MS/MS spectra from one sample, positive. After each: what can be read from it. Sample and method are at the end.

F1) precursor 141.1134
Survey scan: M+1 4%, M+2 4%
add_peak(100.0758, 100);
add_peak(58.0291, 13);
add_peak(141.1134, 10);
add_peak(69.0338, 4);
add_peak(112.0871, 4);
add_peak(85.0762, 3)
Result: The ion is C6H13N4+. Observed at 16.1 min. Energy setting: 53.

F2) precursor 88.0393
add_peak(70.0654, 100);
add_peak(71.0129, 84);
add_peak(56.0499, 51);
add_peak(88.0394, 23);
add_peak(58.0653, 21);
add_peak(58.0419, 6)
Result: The ion is C3H6NO2+. The spectrum may be mixed. Observed at 16.1 min. Energy setting: 53.

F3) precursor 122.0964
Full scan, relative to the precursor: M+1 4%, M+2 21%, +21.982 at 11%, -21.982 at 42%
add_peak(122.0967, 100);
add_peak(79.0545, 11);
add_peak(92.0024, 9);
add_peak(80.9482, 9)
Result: Tentative composition C8H12N+. Observed at 16.1 min. Energy setting: 53.

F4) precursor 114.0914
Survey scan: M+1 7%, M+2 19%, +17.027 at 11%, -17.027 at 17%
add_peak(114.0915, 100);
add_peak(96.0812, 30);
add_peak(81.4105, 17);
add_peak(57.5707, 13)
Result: The ion is C6H12NO+. Another ion of the same compound would help confirm this. Estimated probability 0.97. Observed at 16.1 min. Energy setting: 53.
Fragment ions: 114.0915 C6H12NO+ (precursor) | 96.0812 C6H10N+ loss of H2O

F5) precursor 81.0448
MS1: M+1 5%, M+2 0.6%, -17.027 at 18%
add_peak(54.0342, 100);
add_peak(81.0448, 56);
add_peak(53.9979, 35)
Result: Ion C4H5N2+, likely [M+H]+ of C4H4N2; structure open. Estimated probability 0.88. Observed at 16.2 min. Energy setting: 53.
Possible structures for C4H4N2 [M+H]+ (probability): Pyrimidine, c1cncnc1 29% | Pyridazine, c1ccnnc1 7% | Pyrazine, c1cnccn1 7% | none of these 57%
Fragment ions: 81.0448 C4H5N2+ (precursor) | 54.0342 C3H4N+ loss of HCN

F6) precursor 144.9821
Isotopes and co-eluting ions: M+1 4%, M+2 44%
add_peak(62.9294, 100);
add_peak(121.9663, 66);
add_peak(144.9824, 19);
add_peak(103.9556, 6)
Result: Likely inorganic or metal-containing ion. Estimated probability 0.80. Observed at 16.2 min. Energy setting: 53.

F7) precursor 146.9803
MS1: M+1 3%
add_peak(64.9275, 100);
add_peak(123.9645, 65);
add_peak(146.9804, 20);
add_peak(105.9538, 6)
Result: Likely inorganic or metal-containing ion. Estimated probability 0.80. Observed at 16.2 min. Energy setting: 53.

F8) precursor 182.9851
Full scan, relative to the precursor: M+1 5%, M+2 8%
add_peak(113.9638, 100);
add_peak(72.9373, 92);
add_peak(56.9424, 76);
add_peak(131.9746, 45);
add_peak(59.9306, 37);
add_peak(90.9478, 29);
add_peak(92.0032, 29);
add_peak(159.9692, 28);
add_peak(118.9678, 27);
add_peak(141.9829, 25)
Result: Likely inorganic or metal-containing ion. Estimated probability 0.80. Observed at 16.2 min. Energy setting: 53.

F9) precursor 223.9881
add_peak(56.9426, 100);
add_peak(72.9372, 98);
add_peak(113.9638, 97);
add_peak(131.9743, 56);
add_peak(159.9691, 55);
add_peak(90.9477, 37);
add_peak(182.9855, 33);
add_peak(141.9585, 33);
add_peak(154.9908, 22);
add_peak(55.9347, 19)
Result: Likely inorganic or metal-containing ion. Estimated probability 0.80. The spectrum may be mixed. Observed at 16.2 min. Energy setting: 53.

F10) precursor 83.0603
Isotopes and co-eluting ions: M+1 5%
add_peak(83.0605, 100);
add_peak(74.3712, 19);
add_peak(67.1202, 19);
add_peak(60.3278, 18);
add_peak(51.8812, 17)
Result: The ion is C4H7N2+. This scan alone may not settle the call. Observed at 16.2 min. Energy setting: 53.

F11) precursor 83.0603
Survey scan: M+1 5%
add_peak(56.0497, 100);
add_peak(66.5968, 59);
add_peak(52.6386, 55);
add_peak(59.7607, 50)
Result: The ion is C4H7N2+. This scan alone may not settle the call. Much of the strong signal is not assigned to this ion. Observed at 16.2 min. Energy setting: 53.

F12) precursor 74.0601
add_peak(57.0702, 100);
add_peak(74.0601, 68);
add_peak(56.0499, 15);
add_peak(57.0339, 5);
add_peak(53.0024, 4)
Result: Ion C3H8NO+, likely [M+H]+ of C3H7NO; structure open. The spectrum may be mixed. Observed at 16.2 min. Energy setting: 53.

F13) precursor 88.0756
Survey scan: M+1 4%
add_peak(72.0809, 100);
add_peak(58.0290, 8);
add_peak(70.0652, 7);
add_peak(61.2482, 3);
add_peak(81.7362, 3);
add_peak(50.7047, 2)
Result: The ion is C4H10NO+. Observed at 16.2 min. Energy setting: 53.

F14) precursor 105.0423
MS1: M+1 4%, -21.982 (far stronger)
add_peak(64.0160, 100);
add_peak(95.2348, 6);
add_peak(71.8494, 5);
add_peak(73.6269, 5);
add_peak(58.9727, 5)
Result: The ion is C4H6N2Na+. Another ion of the same compound would help confirm this. Estimated probability 0.98. Observed at 16.3 min. Energy setting: 53.
Fragment ions: 64.0160 C2H3NNa+ loss of C2H3N

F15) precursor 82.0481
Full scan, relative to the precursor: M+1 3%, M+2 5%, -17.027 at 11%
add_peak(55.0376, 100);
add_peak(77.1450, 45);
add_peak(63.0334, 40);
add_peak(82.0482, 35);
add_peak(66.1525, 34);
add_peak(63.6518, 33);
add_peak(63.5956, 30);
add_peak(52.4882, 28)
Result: The ion is C4H5N2+. What was isolated is the M+1 isotope of that ion. Observed at 16.3 min. Energy setting: 53.

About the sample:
MS platform: Thermo Q Exactive Orbitrap
Study design: Tests whether hypothalamic signalling changes the gut environment. Male mice received intracerebroventricular leptin or saline, and duodenal content was profiled by metabolomics four hours later.
Run type: blank
Dataset: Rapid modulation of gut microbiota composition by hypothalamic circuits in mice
